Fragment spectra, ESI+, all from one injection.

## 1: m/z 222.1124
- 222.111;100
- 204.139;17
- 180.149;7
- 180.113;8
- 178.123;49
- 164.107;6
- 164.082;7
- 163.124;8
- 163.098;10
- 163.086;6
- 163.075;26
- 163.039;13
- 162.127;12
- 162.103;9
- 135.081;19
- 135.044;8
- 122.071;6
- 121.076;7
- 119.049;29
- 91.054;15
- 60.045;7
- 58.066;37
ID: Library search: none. Formula candidates: C12H16NO3+ (score 0.34, explains 64%). Mass differences fit CO2 to 178.123, C3H9N to 163.039. Observed at 11.8 min.

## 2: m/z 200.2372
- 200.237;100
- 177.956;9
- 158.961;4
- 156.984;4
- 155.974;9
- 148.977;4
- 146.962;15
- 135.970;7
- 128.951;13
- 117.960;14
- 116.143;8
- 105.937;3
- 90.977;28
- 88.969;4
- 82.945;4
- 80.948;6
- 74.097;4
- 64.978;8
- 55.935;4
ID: Ion formula probably C13H30N+. Observed at 11.9 min.

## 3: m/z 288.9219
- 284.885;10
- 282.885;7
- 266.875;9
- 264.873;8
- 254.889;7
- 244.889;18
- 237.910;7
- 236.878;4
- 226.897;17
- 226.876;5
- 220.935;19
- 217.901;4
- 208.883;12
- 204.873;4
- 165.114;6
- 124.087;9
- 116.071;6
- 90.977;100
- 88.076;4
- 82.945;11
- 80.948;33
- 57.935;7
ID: Likely inorganic or metal-containing ion. Observed at 11.9 min.

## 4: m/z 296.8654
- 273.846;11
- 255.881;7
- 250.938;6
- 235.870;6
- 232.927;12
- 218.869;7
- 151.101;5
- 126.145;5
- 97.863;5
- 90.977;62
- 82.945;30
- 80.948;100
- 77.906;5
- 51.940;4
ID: Likely inorganic or metal-containing ion. Observed at 11.9 min.

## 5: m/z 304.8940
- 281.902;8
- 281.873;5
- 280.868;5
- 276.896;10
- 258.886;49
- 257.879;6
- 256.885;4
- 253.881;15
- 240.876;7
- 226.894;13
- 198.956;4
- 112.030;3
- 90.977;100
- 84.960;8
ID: Likely inorganic or metal-containing ion. Observed at 11.9 min.

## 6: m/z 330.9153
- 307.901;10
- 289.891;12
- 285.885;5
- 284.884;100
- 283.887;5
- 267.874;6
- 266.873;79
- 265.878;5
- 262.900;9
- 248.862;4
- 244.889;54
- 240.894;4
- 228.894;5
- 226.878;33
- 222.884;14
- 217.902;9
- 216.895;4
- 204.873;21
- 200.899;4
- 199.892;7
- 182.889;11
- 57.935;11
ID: Likely inorganic or metal-containing ion. Observed at 11.9 min.

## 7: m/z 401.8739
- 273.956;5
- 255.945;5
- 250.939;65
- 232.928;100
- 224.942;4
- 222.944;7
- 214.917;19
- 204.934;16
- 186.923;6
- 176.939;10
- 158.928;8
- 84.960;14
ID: Likely inorganic or metal-containing ion. Observed at 12.0 min.

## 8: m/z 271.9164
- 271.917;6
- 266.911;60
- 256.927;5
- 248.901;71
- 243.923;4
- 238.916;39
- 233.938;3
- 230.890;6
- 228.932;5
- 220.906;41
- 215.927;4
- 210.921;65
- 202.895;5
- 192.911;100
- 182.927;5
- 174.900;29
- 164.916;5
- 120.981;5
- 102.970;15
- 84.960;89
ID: Likely inorganic or metal-containing ion. Observed at 12.0 min.

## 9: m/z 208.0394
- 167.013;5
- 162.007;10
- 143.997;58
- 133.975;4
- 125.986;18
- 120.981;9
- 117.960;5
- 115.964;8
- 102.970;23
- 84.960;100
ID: Likely calcium adduct ion: CaC7H10N3O2+. Observed at 12.0 min.

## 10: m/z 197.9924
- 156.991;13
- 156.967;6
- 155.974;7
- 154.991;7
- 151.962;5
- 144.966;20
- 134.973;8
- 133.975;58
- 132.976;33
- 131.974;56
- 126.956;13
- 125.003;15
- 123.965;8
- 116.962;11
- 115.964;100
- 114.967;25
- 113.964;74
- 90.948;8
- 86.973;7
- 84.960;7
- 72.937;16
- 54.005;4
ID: Likely inorganic or metal-containing ion. Observed at 12.1 min.

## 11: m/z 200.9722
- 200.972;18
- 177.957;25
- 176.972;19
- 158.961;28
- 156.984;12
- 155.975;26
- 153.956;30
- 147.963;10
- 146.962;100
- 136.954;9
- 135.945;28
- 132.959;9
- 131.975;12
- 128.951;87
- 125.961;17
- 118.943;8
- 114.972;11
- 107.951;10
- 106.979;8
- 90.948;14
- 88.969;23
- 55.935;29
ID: Likely inorganic or metal-containing ion. Observed at 12.3 min.

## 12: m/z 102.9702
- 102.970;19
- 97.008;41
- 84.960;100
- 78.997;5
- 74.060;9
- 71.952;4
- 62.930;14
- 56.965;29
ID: Likely inorganic or metal-containing ion. Observed at 12.4 min.

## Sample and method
Instrument: Q Exactive
Study design: Cheese-associated bacterial cultures were grown under different levels of iron limitation, with and without added iron, and extracted with methanol to look for siderophores. Cultures of two isolates and a CCA medium series are compared across dilution levels of the medium.
Run type: standard
Treatment: iron added
Dataset: Cheese culture extracts 20190516
